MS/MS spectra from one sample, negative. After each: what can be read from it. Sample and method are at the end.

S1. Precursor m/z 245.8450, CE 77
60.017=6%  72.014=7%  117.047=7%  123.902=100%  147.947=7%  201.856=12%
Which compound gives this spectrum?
Reads as inorganic or metal-containing ion. (p = 0.80). RT 313 s.

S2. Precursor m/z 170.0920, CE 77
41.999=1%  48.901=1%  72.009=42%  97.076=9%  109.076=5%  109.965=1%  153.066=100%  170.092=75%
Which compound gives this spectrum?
Losses from the precursor: NH3 to 153.066. RT 312 s.

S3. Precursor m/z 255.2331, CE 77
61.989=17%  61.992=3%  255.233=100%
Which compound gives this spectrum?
Composition C16H31O2-; not identified further. This scan alone may not settle the call. RT 311 s.

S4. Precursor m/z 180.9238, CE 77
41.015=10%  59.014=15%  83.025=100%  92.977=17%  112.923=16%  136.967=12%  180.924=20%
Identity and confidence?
Not annotated. RT 311 s.

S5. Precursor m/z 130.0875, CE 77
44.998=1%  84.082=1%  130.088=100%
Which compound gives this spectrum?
Composition C6H12NO2-; not identified further. This scan alone may not settle the call. (p = 0.98). RT 311 s.
Assigned peaks: m/z 44.998 CHO2- (loss of C5H11N); m/z 84.082 C5H10N- (loss of CH2O2); m/z 130.088 C6H12NO2- precursor

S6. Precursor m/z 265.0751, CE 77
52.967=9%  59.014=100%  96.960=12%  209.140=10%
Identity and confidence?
C10H17O6S-; most likely C10H18O6S as [M-H]-. No structure assigned. This scan alone may not settle the call. (p = 0.76). RT 314 s.
Assigned peaks: m/z 59.014 C2H3O2-; m/z 96.960 HO4S-

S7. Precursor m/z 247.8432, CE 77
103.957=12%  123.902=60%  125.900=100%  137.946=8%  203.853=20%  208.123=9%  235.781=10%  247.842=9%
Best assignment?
Reads as inorganic or metal-containing ion. (p = 0.80). RT 314 s.

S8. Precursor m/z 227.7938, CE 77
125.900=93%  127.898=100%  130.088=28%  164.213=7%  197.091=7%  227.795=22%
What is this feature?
Reads as inorganic or metal-containing ion. This scan alone may not settle the call. (p = 0.78). RT 314 s.

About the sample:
Instrument: Thermo Orbitrap Exploris 240
Run type: pooled QC
Sample: material: Bacterial cells
Title: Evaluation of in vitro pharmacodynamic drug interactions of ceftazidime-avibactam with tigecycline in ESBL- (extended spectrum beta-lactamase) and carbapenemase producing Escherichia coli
